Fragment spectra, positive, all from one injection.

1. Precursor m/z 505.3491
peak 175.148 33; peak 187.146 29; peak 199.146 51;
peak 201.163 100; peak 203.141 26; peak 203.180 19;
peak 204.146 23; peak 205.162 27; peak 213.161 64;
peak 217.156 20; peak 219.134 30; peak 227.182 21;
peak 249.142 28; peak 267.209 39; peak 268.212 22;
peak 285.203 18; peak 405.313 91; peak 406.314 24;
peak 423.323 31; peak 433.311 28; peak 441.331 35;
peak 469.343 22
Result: Tentative composition C28H50NaO6+. Elutes at 305 s.

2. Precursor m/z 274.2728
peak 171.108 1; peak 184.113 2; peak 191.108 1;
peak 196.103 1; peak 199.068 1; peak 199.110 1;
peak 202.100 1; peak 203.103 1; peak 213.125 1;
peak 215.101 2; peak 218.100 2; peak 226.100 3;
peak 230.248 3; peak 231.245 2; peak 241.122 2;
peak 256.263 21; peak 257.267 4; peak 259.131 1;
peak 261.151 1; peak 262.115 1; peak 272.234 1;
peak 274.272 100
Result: Composition C16H36NO2+; not identified further. This scan alone may not settle the call. Elutes at 318 s.
Ranked candidates: Palmitic acid, CCCCCCCCCCCCCCCC(=O)O as [M+NH4]+: 0.06 | Lauryldiethanolamine, CCCCCCCCCCCCN(CCO)CCO as [M+H]+: 0.06 | something else: 0.88

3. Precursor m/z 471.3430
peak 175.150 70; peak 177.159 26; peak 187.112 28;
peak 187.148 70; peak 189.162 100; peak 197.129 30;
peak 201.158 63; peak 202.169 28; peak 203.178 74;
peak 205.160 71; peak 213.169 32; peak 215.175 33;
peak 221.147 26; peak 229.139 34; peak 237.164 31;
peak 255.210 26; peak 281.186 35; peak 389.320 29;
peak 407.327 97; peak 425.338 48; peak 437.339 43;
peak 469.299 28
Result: Mass differences fit CH2O2 to 425.338, CH2O2 + H2O to 407.327. Elutes at 335 s.

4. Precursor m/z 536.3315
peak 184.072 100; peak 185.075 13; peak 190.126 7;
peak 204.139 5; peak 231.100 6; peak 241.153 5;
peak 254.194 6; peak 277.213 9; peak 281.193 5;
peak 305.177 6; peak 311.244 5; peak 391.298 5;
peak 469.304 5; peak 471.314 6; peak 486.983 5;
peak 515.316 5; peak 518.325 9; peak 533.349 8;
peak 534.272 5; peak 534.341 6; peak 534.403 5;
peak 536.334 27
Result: Tentative composition C26H51NO8P+. This scan alone may not settle the call. Elutes at 309 s.

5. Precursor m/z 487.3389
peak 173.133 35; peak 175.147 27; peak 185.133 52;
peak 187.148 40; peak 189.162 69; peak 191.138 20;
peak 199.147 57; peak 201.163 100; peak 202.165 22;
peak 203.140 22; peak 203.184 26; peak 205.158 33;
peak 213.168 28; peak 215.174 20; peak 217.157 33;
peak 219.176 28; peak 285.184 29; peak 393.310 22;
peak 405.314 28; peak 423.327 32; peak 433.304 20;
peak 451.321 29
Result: Tentative composition C30H47O5+. This scan alone may not settle the call. Elutes at 304 s.

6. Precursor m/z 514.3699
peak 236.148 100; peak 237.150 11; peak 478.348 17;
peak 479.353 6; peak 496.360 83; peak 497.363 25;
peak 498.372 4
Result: Mass differences fit H2O to 496.360, 2 H2O to 478.348. Elutes at 328 s.

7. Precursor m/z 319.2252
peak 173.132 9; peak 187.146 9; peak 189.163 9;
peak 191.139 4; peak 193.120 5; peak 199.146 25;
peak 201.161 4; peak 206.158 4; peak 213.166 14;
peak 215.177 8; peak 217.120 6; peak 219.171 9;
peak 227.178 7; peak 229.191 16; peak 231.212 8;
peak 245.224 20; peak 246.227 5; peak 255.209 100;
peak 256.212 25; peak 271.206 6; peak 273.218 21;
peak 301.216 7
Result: Composition C20H31O3+; not identified further. This scan alone may not settle the call. Elutes at 325 s.

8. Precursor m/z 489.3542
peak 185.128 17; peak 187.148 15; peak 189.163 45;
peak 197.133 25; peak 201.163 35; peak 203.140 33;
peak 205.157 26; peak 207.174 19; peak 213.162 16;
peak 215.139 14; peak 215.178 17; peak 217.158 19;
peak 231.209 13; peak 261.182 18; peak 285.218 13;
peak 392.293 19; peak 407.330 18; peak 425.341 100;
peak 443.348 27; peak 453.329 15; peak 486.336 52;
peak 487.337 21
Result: Composition C30H49O5+; not identified further. This scan alone may not settle the call. Elutes at 337 s.

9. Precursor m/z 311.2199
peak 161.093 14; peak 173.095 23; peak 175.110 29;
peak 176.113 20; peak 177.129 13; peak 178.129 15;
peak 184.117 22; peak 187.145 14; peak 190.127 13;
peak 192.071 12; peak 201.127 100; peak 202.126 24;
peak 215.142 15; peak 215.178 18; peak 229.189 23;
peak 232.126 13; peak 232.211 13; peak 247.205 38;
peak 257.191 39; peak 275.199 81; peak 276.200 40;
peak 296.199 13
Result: Tentative composition C18H31O4+. This spectrum alone may not be enough to confirm it. Much of the strong signal is not assigned to this ion. Elutes at 333 s.

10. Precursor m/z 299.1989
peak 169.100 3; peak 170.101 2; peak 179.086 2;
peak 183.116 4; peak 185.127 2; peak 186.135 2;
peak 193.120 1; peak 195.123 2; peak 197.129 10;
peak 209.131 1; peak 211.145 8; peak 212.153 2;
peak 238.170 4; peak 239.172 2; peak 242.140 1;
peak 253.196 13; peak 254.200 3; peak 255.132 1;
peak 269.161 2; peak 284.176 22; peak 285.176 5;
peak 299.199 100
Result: Composition C20H27O2+; not identified further. This scan alone may not settle the call. Elutes at 330 s.

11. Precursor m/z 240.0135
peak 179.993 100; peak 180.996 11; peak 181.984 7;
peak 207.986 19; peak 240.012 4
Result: Candidate ion formulas, none certain: C9H6NO7+ 0.52. Top candidate: [M+H]+ of C9H5NO7. Mass differences fit C2H4O2 to 179.993. Elutes at 318 s.

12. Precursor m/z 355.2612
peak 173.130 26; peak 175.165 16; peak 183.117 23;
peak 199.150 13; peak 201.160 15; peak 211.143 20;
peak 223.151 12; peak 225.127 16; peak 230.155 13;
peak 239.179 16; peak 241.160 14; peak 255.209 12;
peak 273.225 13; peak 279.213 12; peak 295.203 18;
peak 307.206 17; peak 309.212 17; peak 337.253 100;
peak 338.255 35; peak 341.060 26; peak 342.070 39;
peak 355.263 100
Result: Composition C24H35O2+; not identified further. This scan alone may not settle the call. Elutes at 313 s.

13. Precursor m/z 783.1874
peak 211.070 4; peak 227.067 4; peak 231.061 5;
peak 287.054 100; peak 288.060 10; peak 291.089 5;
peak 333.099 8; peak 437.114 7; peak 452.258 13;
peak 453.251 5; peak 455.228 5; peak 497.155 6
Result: Tentative composition C41H35O16+. This ion alone may not settle the call. Elutes at 317 s.

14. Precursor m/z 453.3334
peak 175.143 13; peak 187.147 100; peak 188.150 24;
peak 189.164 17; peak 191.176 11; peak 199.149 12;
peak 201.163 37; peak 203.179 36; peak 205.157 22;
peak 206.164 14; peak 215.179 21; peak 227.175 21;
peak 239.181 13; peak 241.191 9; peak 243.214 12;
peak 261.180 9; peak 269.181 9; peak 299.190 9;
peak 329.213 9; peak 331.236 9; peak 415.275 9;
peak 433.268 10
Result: Tentative composition C28H46NaO3+. Elutes at 330 s.

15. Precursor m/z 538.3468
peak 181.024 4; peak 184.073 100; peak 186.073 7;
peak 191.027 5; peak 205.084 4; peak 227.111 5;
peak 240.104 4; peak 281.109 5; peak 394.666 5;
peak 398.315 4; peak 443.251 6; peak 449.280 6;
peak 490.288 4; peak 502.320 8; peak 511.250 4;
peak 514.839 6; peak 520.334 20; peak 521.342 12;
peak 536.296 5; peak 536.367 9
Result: Composition C26H53NO8P+; not identified further. This scan alone may not settle the call. Elutes at 334 s.

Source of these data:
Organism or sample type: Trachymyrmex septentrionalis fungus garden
MS platform: maXis
This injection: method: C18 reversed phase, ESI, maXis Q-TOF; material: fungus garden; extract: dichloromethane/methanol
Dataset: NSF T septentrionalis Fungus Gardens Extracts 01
